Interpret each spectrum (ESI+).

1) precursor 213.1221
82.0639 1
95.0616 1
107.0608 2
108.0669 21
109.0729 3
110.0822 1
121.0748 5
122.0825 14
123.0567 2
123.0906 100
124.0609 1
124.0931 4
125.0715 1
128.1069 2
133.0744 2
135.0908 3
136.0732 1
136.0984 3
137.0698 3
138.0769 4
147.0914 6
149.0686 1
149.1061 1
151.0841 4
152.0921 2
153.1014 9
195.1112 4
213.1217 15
C10H17N2O3+; most likely C10H16N2O3 as [M+H]+. No structure assigned. Confidence 0.86. Retention time: 0.2 min.
Peak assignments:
  108.0669 C6H8N2+•
  121.0748 C7H9N2+ (loss of C3H8O3)
  122.0825 C7H10N2+•
  123.0906 C7H11N2+ (loss of C3H6O3)
  147.0914 C9H11N2+ (loss of CH6O3)
  153.1014 C8H13N2O+ (loss of C2H4O2)
  213.1217 precursor

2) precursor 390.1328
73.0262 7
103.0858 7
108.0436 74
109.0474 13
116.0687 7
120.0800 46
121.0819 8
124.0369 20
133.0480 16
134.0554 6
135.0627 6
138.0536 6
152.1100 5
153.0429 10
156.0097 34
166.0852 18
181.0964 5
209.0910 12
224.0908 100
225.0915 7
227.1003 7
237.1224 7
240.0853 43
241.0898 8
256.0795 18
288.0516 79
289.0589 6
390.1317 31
Ranked ion formulas (unconfirmed): C16H20N7O3S+ 0.10. By mass alone: 120.0800 C8H10N+, 116.0687 C5H10NO2+, 103.0858 C4H11N2O+. Possible markers: 120.0800 (phenylalanine immonium). Retention time: 0.5 min.

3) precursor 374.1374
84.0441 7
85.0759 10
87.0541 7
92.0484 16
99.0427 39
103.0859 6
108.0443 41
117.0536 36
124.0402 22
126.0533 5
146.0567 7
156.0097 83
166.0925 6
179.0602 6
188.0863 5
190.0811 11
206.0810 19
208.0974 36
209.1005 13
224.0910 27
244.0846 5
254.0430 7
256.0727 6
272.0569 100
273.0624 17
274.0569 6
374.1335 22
By mass alone: 117.0536 C5H9O3+, 108.0443 C6H6NO+, 103.0859 C4H11N2O+, 92.0484 C6H6N+, 87.0541 C3H7N2O+, 85.0759 C4H9N2+, 84.0441 C4H6NO+. Retention time: 0.7 min.

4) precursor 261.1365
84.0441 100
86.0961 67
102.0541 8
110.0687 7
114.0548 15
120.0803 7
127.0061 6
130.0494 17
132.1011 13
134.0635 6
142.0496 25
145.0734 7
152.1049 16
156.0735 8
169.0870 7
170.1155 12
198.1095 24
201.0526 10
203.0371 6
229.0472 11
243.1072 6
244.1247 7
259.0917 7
By mass alone: 132.1011 C6H14NO2+, 120.0803 C8H10N+, 114.0548 C5H8NO2+, 102.0541 C4H8NO2+, 86.0961 C5H12N+, 84.0441 C4H6NO+. Possible markers: 86.0961 (leucine or isoleucine immonium), 84.0441 (glutamate or glutamine fragment). Retention time: 1.0 min.

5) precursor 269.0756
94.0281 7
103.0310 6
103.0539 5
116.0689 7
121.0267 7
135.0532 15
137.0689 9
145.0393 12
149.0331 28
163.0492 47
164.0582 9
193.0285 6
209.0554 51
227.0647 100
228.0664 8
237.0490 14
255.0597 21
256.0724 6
Ion formula probably C11H13N2O6+. Confidence 0.64. Retention time: 1.0 min.
Peak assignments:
  94.0281 C5H4NO+
  103.0539 C8H7+
  116.0689 C5H10NO2+
  121.0267 C7H5O2+
  135.0532 C7H7N2O+
  137.0689 C7H9N2O+
  145.0393 C8H5N2O+
  149.0331 C7H5N2O2+
  163.0492 C8H7N2O2+
  227.0647 C9H11N2O5+ (loss of C2H2O)
  237.0490 C10H9N2O5+ (loss of CH4O)
  255.0597 C10H11N2O6+ (loss of CH2)

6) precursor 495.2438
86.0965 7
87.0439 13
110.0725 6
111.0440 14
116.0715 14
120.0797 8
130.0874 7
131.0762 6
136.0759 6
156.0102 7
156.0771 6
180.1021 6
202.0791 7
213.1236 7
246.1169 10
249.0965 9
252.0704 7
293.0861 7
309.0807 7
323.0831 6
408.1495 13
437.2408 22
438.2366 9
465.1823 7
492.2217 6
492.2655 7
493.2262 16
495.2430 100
Ion formula probably C23H35N4O8+. This spectrum alone may not be enough to confirm it. Confidence 0.59. Retention time: 3.1 min.
Peak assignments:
  86.0965 C5H12N+
  87.0439 C4H7O2+
  111.0440 C6H7O2+
  120.0797 C8H10N+
  213.1236 C13H15N3+•
  249.0965 C11H13N4O3+
  252.0704 C8H14NO8+
  293.0861 C12H13N4O5+
  309.0807 C12H13N4O6+
  323.0831 C14H15N2O7+
  408.1495 C19H24N2O8+•
  495.2430 precursor

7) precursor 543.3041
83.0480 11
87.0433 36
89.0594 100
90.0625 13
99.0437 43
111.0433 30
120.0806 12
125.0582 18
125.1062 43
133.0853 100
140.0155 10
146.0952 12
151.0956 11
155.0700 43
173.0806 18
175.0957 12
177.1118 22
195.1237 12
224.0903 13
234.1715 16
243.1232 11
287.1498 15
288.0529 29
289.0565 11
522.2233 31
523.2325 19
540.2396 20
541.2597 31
By mass alone: 155.0700 C8H11O3+, 146.0952 C10H12N+, 133.0853 C6H13O3+, 125.1062 C7H13N2+, 120.0806 C8H10N+, 99.0437 C5H7O2+, 89.0594 C4H9O2+, 87.0433 C4H7O2+. Possible markers: 133.0853 (polyethylene glycol unit), 89.0594 (polyethylene glycol unit). Retention time: 3.2 min.

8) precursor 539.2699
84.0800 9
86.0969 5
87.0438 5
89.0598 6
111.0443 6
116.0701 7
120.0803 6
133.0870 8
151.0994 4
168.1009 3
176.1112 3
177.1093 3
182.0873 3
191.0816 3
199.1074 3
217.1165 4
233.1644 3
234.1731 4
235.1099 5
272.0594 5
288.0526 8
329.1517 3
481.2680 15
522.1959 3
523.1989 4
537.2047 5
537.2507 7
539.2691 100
By mass alone: 120.0803 C8H10N+, 116.0701 C5H10NO2+, 89.0598 C4H9O2+, 87.0438 C4H7O2+, 84.0800 C5H10N+. Possible markers: 120.0803 (phenylalanine immonium), 89.0598 (polyethylene glycol unit), 84.0800 (lysine or pipecolate immonium). Retention time: 3.2 min.

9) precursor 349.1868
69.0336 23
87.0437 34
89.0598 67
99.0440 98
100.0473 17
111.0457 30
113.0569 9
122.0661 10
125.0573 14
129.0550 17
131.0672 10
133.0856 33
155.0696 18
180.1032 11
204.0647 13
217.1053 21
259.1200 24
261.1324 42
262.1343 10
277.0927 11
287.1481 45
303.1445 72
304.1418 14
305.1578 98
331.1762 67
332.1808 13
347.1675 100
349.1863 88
Ranked ion formulas (unconfirmed): C17H25N4O4+ 0.08. Losses from the precursor: H2O to 331.1762, C2H6O to 303.1445. By mass alone: 155.0696 C8H11O3+, 133.0856 C6H13O3+, 99.0440 C5H7O2+, 89.0598 C4H9O2+, 87.0437 C4H7O2+, 69.0336 C4H5O+. Possible markers: 133.0856 (polyethylene glycol unit), 89.0598 (polyethylene glycol unit). Retention time: 3.4 min.

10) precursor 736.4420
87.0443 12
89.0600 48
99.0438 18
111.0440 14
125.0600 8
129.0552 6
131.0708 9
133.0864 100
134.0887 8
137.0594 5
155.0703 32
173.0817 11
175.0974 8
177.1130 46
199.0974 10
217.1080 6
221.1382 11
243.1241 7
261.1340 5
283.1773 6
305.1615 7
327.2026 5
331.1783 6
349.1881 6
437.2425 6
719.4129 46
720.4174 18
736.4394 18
Losses from the precursor: NH3 to 719.4129. By mass alone: 137.0594 C8H9O2+, 111.0440 C6H7O2+, 99.0438 C5H7O2+, 89.0600 C4H9O2+, 87.0443 C4H7O2+. Possible markers: 89.0600 (polyethylene glycol unit). Retention time: 3.5 min.

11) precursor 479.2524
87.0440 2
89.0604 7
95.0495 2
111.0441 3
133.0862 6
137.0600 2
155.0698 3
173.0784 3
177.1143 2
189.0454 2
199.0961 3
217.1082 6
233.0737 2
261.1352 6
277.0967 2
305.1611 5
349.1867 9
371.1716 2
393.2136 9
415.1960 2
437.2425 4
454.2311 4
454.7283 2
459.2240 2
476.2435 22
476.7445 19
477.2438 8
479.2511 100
By mass alone: 155.0698 C8H11O3+, 111.0441 C6H7O2+, 87.0440 C4H7O2+. Retention time: 3.5 min.

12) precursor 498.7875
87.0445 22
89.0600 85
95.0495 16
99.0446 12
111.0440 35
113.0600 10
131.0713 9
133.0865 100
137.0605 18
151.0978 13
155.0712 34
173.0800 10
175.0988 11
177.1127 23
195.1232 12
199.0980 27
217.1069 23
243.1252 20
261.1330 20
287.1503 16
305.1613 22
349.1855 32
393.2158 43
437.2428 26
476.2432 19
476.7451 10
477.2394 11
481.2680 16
By mass alone: 111.0440 C6H7O2+, 89.0600 C4H9O2+. Possible markers: 89.0600 (polyethylene glycol unit). Retention time: 3.6 min.

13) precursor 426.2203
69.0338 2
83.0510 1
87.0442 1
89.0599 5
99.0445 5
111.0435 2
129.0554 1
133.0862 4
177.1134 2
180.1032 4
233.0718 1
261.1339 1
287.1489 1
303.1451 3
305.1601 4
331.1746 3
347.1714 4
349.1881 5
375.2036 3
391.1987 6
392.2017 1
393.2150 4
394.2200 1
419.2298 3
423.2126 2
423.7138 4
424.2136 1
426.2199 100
By mass alone: 111.0435 C6H7O2+, 89.0599 C4H9O2+, 87.0442 C4H7O2+, 69.0338 C4H5O+. Possible markers: 89.0599 (polyethylene glycol unit). Retention time: 3.6 min.

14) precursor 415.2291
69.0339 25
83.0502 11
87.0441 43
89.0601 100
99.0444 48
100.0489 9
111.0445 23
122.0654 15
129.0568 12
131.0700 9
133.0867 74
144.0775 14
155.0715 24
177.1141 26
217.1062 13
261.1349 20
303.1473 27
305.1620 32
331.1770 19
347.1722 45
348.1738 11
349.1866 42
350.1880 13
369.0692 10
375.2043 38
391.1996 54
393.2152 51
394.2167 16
By mass alone: 131.0700 C6H11O3+, 87.0441 C4H7O2+, 69.0339 C4H5O+. Retention time: 3.6 min.

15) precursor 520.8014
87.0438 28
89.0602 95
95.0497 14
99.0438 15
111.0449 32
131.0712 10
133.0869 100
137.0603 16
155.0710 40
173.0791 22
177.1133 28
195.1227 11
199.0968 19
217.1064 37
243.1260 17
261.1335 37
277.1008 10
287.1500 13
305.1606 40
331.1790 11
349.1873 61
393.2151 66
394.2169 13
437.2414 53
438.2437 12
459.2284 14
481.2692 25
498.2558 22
By mass alone: 99.0438 C5H7O2+, 87.0438 C4H7O2+. Retention time: 3.7 min.

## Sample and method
Organism: Homo sapiens
Instrument: maXis
Preparation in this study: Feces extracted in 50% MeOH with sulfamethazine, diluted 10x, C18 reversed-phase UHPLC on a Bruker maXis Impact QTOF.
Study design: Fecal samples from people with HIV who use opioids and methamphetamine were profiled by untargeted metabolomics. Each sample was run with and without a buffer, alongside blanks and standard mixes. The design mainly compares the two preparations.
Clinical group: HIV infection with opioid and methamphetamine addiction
Treatment: no buffer
Method: C18 RP-UHPLC, Bruker maXis Impact
Material: feces
Extract: 50% methanol
Study: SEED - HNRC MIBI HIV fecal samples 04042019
